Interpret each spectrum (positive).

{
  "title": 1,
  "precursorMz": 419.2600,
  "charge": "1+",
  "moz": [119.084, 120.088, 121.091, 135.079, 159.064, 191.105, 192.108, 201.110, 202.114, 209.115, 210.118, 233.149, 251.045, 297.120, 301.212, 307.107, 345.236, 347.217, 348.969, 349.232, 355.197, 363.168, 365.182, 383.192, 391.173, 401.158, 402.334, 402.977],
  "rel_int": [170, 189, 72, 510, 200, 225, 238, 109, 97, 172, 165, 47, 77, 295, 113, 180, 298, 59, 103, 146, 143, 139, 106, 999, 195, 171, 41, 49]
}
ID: Low-mass fragments fit 159.064 C7H11O4+, 135.079 C9H11O+, 119.084 C9H11+. Formula: undetermined. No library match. It comes off at 711 s.

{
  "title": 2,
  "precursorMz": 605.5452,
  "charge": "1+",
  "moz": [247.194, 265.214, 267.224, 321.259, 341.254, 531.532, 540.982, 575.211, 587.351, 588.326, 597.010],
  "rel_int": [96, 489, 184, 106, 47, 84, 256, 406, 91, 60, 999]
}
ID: Composition C39H73O4+; not identified further. This scan alone may not settle the call. It comes off at 718 s.

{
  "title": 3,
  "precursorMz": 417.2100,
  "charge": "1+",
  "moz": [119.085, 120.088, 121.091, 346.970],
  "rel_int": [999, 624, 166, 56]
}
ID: Low-mass fragments fit 119.085 C9H11+. Candidate ion formulas, none certain: C21H29N4O5+ (63% of fragment height); C19H34N2O6P+ (67% of fragment height). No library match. It comes off at 726 s.

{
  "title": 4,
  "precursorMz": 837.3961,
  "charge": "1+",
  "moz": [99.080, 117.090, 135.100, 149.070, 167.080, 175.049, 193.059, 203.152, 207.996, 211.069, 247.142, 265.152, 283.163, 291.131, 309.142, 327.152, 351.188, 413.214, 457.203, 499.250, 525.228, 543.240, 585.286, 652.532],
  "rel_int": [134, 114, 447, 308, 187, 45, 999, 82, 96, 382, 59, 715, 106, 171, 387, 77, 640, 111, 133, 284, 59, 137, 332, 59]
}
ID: Low-mass fragments fit 167.080 C8H11N2O2+, 135.100 C6H15O3+, 117.090 C6H13O2+, 99.080 C6H11O+. Formula: undetermined. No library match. It comes off at 729 s.

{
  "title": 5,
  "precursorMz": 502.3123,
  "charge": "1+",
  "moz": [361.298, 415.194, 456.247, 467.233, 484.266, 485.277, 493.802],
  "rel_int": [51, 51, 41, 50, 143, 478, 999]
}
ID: Best ion formula, uncertain: C29H44NO6+. This scan alone may not settle the call. Much of the strong signal is not assigned to this ion. It comes off at 731 s.

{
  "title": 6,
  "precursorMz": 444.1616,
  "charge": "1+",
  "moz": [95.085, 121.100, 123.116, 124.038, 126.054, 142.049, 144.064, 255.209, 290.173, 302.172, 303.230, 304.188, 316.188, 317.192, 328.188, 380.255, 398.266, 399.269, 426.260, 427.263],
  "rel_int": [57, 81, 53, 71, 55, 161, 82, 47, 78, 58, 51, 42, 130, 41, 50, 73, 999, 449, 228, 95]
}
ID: Composition C23H26NO8+; not identified further. This scan alone may not settle the call. Much of the strong signal is not assigned to this ion. It comes off at 732 s.

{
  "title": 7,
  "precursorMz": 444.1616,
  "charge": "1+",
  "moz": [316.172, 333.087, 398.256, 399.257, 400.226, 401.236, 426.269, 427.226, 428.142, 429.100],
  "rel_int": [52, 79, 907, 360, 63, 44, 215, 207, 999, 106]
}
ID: Composition C23H26NO8+; not identified further. This scan alone may not settle the call. Much of the strong signal is not assigned to this ion. It comes off at 732 s.

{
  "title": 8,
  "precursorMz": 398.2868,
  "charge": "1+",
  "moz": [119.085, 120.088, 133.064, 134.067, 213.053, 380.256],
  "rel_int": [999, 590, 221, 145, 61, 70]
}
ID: Best ion formula, uncertain: C22H40NO5+. This scan alone may not settle the call. It comes off at 733 s.

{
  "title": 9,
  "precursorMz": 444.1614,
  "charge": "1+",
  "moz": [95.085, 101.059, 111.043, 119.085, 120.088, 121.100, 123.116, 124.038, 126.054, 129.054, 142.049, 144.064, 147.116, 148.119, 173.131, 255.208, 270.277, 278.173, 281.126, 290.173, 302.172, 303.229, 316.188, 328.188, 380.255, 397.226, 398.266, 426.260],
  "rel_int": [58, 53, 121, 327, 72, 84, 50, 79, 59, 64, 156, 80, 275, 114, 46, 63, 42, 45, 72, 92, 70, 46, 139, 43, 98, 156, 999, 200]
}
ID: Composition C23H26NO8+; not identified further. This scan alone may not settle the call. It comes off at 737 s.

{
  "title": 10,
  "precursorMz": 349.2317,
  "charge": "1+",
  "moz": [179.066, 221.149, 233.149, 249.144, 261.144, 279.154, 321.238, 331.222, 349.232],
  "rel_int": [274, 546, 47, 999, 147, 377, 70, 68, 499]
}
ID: Candidate ion formulas, none certain: C19H34NaO4+ (96% of fragment height). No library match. It comes off at 743 s.

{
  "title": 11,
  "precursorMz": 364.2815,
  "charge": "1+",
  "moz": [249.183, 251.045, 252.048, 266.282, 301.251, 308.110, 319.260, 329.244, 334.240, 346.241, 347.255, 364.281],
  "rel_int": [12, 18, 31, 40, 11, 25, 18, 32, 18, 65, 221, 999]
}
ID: Mass differences fit NH3 to 347.255, H2O + NH3 to 329.244. Peaks explained: 347.255 C22H35O3+, 329.244 C22H33O2+, 266.282 C18H36N+. Best ion formula, uncertain: C22H38NO3+. It comes off at 763 s.

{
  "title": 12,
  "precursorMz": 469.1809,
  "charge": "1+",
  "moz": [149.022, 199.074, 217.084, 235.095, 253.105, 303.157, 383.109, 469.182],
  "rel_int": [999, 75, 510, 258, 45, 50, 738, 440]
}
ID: Best ion formula, uncertain: C26H29O8+. It comes off at 764 s.

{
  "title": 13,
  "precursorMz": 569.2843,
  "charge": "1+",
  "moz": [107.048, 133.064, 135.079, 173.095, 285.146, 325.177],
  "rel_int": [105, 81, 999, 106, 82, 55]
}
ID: Tentatively CC(C)(c1ccc(O)cc1)c1ccc(OCC(O)COc2ccc(C(C)(C)c3ccc(OCC4CO4)cc3)cc2)cc1 or a related isomer (C36H40O6, [M+H]+). It comes off at 766 s.
Structure candidates for C36H40O6 [M+H]+, most likely first: CC1(C)c2ccc(cc2)OCC(O)COc2ccc(cc2)C(C)(C)c2ccc(cc2)OCC(O)COc2ccc1cc2, p=0.30 | CC(C)(c1ccc(O)cc1)c1ccc(OCC(O)COc2ccc(C(C)(C)c3ccc(OCC4CO4)cc3)cc2)cc1, p=0.25 | something else, p=0.45

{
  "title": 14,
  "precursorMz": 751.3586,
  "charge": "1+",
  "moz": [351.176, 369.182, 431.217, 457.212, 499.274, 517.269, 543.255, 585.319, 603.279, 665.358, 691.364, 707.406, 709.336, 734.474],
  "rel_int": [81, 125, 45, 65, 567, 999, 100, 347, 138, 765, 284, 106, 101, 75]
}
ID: Mass differences fit C3H2O3 to 665.358. Candidate ion formulas, none certain: C37H55N2O14+ (80% of fragment height). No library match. It comes off at 768 s.

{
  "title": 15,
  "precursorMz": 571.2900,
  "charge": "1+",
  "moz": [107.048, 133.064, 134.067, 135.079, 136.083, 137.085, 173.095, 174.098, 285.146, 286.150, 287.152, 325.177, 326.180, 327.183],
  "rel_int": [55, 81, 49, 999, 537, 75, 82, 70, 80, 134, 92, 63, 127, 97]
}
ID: Low-mass fragments fit 135.079 C9H11O+, 107.048 C7H7O+. Candidate ion formulas, none certain: C30H43N4O5S+ (95% of fragment height). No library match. It comes off at 773 s.

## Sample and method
Sample origin: Homo sapiens
MS platform: LTQ Orbitrap Velos
Preparation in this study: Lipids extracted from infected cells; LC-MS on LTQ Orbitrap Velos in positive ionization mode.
Method: lipidomics, positive ionization, LTQ Orbitrap Velos
Material: cells
Strain: 2B4
Treatment: icSARS-CoV delta ORF6 mutant infection
Time: 48 h post-infection
Dose: MOI 5
Project: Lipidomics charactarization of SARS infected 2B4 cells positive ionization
Keywords: proteomics
